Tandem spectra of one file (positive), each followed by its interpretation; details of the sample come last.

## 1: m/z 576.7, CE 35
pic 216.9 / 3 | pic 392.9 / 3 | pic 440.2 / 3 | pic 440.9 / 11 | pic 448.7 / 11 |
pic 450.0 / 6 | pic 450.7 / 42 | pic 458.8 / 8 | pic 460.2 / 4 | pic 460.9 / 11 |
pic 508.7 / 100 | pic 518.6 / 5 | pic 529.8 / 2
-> Likely inorganic or metal-containing ion. RT 11.4 min.

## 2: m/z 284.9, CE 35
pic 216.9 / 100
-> Likely inorganic or metal-containing ion. RT 11.3 min.

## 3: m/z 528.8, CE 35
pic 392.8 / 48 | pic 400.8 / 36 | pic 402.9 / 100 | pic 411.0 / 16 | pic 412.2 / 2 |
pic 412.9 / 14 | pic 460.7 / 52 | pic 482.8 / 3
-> Likely inorganic or metal-containing ion. RT 11.4 min.

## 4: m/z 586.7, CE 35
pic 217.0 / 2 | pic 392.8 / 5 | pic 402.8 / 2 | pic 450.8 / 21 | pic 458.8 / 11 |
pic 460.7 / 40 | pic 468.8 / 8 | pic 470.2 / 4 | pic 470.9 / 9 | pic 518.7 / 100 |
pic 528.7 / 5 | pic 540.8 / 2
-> Likely inorganic or metal-containing ion. RT 11.4 min.

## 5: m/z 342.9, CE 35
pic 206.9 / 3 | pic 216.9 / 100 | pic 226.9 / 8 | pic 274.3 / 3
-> Likely inorganic or metal-containing ion. RT 11.5 min.

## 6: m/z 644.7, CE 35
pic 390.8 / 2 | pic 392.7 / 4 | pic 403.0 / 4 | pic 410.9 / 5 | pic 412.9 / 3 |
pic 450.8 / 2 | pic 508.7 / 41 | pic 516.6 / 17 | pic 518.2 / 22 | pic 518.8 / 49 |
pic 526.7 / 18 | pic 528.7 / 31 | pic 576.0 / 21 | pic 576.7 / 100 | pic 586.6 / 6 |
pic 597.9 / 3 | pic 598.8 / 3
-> Likely inorganic or metal-containing ion. RT 11.4 min.

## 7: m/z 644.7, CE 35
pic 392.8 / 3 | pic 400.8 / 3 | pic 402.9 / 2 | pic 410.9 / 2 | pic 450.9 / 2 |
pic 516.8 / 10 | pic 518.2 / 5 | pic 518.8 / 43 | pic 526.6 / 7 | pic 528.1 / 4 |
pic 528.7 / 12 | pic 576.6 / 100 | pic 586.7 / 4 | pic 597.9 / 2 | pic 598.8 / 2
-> Likely inorganic or metal-containing ion. RT 11.4 min.

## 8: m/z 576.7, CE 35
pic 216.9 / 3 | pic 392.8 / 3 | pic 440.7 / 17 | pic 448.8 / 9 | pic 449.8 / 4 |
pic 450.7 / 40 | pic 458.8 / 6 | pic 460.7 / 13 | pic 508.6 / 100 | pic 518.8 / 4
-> Likely inorganic or metal-containing ion. RT 11.5 min.

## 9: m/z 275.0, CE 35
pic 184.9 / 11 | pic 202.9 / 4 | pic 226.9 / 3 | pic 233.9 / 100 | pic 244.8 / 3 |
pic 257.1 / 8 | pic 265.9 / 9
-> Likely inorganic or metal-containing ion. RT 17.7 min.

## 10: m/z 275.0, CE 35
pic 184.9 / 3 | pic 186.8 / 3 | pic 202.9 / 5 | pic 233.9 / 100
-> Likely inorganic or metal-containing ion. RT 17.6 min.

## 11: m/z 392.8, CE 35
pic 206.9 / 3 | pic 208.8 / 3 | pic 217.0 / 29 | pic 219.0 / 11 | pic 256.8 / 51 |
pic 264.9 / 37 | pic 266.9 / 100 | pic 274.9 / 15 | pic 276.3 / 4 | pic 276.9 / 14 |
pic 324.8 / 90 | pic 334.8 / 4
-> Likely inorganic or metal-containing ion. RT 11.4 min.

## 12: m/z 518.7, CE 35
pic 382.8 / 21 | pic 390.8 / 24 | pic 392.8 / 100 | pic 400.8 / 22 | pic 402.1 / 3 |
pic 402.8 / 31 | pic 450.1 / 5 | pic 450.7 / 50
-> Likely inorganic or metal-containing ion. The spectrum may be mixed. RT 11.4 min.

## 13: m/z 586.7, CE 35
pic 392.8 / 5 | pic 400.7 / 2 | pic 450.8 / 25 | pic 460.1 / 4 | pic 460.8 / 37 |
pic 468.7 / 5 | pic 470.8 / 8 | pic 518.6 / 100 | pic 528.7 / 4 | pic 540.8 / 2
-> Likely inorganic or metal-containing ion. RT 11.3 min.

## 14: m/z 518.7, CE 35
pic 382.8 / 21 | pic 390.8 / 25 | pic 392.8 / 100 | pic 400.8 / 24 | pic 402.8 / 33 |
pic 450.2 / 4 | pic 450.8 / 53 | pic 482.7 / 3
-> Likely inorganic or metal-containing ion. The spectrum may be mixed. RT 11.4 min.

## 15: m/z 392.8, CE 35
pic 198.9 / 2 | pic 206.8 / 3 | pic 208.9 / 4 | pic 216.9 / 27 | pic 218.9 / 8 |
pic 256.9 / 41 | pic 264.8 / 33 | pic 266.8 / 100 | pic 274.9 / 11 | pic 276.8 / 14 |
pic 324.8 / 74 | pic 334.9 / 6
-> Likely inorganic or metal-containing ion. RT 11.4 min.

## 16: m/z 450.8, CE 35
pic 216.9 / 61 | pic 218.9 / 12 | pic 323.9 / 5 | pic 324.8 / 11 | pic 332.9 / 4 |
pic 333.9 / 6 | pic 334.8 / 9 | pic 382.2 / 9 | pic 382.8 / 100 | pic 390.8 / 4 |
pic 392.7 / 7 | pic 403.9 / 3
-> Likely inorganic or metal-containing ion. RT 11.4 min.

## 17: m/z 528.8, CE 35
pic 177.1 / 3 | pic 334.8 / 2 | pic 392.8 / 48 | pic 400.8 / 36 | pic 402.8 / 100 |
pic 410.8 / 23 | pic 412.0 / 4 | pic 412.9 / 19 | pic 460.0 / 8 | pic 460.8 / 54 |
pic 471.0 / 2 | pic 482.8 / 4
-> Likely inorganic or metal-containing ion. RT 11.4 min.

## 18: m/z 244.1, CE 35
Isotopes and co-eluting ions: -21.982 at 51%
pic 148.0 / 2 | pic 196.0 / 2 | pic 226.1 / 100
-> Tentative composition C8H15NNaO6+. Another ion of the same compound would help confirm this. RT 12.5 min.

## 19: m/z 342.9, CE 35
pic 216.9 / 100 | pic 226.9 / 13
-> Likely inorganic or metal-containing ion. RT 11.3 min.

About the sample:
Listed for the study as a whole: food metagenome, blank sample
Acquired on: LTQ-FT (Thermo Fisher Scientific)
Sample: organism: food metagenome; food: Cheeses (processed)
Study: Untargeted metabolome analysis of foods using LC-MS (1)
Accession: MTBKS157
